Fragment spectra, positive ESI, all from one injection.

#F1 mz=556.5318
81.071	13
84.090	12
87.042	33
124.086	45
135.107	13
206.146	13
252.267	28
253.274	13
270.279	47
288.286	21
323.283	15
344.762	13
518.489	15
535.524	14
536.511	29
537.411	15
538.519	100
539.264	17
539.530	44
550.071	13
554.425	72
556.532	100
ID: Likely formula C34H69NO4 ([M+H]+, ion C34H70NO4+). It comes off at 559 s.

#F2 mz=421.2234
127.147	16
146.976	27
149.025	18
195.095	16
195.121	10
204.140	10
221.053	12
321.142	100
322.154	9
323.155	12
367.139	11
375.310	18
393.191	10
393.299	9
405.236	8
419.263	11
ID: Best ion formula, uncertain: C18H38NaO7S+. This spectrum alone may not be enough to confirm it. It comes off at 580 s.

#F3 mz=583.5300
87.044	4	C4H7O2+
125.098	6
135.116	4	C10H15+
143.108	6
199.168	6	C12H23O2+
227.205	5
241.219	4
247.241	15	C18H31+
265.255	45
266.256	19
283.263	100	C18H35O2+
284.266	18
529.504	8
547.503	7
ID: Likely formula C36H70O5 ([M+H]+, ion C36H71O5+). This scan alone may not settle the call. It comes off at 574 s.
Possible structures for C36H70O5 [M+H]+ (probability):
  12-(12-hydroxyoctadecanoyloxy)octadecanoic acid, CCCCCCC(O)CCCCCCCCCCC(=O)OC(CCCCCC)CCCCCCCCCCC(=O)O (8%)
  12-(7-hydroxyoctadecanoyloxy)octadecanoic acid, CCCCCCCCCCCC(O)CCCCCC(=O)OC(CCCCCC)CCCCCCCCCCC(=O)O (5%)
  other (87%)

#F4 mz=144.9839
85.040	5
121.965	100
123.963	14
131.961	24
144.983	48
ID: Best ion formula, uncertain: C5H2N2NaS+. This scan alone may not settle the call. Much of the strong signal is not assigned to this ion. It comes off at 584 s.

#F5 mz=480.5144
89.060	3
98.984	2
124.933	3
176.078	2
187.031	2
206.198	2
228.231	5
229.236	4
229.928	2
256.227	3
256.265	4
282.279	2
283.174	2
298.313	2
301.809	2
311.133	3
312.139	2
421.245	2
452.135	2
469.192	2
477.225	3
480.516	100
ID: Best ion formula, uncertain: C32H66NO+. It comes off at 575 s.

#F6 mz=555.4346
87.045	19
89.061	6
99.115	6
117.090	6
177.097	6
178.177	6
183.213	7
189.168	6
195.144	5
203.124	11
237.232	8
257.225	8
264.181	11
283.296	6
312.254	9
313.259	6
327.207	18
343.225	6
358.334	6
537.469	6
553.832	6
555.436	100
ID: Fragments with one fitting formula: 87.045 C4H7O2+. It comes off at 578 s.

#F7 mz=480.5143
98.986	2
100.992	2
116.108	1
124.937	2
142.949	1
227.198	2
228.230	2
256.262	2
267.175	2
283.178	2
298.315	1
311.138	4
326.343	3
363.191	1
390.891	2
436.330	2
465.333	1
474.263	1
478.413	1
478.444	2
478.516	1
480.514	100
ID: Best ion formula, uncertain: C32H66NO+. It comes off at 572 s.

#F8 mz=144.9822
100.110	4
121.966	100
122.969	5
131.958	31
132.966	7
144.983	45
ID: Best ion formula, uncertain: C2H7ClO3P+. This scan alone may not settle the call. Much of the strong signal is not assigned to this ion. It comes off at 586 s.

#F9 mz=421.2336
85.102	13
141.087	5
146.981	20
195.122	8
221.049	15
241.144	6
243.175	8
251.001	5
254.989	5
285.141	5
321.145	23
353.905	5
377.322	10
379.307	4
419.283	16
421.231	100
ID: [M+Na]+ of C18H39O7P, probably Tri(butoxyethyl)phosphate, CCCCOCCOP(=O)(OCCOCCCC)OCCOCCCC. It comes off at 570 s.

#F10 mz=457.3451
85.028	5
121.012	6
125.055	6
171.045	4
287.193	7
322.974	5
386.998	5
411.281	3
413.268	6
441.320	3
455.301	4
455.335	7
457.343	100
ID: Best ion formula, uncertain: C28H45N2O3+. This scan alone may not settle the call. It comes off at 572 s.

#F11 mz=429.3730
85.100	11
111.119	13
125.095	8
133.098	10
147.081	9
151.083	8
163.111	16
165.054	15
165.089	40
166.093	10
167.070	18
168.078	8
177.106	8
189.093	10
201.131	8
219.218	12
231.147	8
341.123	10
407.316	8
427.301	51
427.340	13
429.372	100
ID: Best ion formula, uncertain: C29H49O2+. It comes off at 557 s.

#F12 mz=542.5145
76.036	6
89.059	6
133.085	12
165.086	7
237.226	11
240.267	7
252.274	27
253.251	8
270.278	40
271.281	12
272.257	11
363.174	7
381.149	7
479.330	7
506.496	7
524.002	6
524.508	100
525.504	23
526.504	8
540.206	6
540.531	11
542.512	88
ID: The ion is C33H68NO4+. It comes off at 567 s.

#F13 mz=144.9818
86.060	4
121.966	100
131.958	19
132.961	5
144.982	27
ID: Best ion formula, uncertain: C2H7ClO3P+. This scan alone may not settle the call. Much of the strong signal is not assigned to this ion. It comes off at 581 s.

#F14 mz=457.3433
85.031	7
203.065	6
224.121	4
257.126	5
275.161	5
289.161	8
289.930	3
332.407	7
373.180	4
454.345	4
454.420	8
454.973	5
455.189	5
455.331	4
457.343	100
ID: Best ion formula, uncertain: C28H45N2O3+. This scan alone may not settle the call. It comes off at 581 s.

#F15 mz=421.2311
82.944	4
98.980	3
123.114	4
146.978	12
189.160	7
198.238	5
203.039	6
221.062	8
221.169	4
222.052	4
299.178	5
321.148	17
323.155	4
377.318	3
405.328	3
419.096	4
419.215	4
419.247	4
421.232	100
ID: The ion is C18H39NaO7P+. It comes off at 569 s.

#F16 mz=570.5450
179.945	5
227.201	5	C14H27O2+
266.283	24	C18H36N+
268.263	9	C17H34NO+
271.110	5
280.302	4
282.277	5	C18H36NO+
284.271	5
284.302	10
298.315	5
311.293	6	C20H39O2+
377.237	5
522.535	5
534.525	16	C35H68NO2+ (loss of 2 H2O)
535.531	9
550.513	5
552.531	48	C35H70NO3+ (loss of H2O)
553.534	20
568.360	6
568.416	10
568.528	7
570.543	100	C35H72NO4+ precursor
ID: Best ion formula, uncertain: C35H72NO4+. It comes off at 580 s.

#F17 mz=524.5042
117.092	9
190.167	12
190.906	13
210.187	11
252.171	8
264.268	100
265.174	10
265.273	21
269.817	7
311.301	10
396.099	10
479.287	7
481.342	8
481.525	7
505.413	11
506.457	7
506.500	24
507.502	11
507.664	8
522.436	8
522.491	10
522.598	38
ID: Likely formula C33H65NO3 ([M+H]+, ion C33H66NO3+). It comes off at 571 s.

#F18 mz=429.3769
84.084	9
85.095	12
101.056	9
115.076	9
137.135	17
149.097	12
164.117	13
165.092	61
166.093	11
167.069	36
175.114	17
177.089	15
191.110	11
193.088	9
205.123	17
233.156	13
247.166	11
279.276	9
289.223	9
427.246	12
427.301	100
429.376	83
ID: Fragments with one fitting formula: 164.117 C9H14N3+, 115.076 C6H11O2+. It comes off at 558 s.

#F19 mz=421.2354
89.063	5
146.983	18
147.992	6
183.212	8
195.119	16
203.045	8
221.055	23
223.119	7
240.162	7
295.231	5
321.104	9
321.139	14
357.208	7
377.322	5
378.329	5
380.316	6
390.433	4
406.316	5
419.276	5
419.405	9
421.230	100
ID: The ion is C18H39NaO7P+. This scan alone may not settle the call. It comes off at 580 s.

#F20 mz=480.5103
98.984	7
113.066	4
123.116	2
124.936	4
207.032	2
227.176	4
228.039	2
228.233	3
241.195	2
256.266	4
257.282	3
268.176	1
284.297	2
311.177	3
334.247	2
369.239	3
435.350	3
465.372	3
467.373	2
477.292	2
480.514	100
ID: Best ion formula, uncertain: C32H66NO+. This scan alone may not settle the call. It comes off at 577 s.

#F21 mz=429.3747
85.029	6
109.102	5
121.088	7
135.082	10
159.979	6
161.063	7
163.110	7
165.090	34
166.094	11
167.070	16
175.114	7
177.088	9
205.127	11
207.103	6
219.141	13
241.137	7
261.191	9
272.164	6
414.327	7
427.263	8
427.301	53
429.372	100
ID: The ion is C29H49O2+. This scan alone may not settle the call. It comes off at 559 s.

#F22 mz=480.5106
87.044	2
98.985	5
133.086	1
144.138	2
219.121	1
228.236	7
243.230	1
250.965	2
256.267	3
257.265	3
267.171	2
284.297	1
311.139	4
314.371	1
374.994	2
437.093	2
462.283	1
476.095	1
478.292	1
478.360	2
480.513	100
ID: Best ion formula, uncertain: C32H66NO+. This scan alone may not settle the call. It comes off at 576 s.

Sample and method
Sample origin: Homo sapiens
Mass spectrometer: maXis
Study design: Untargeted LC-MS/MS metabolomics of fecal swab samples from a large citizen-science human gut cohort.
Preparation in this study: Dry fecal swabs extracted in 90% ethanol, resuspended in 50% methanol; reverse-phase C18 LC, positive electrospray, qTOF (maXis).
Clinical group: unhealthy (not otherwise specified)
Extract: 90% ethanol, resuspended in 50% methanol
Material: feces
Data set: AmericanGut3K dataset
Keywords: Fecal
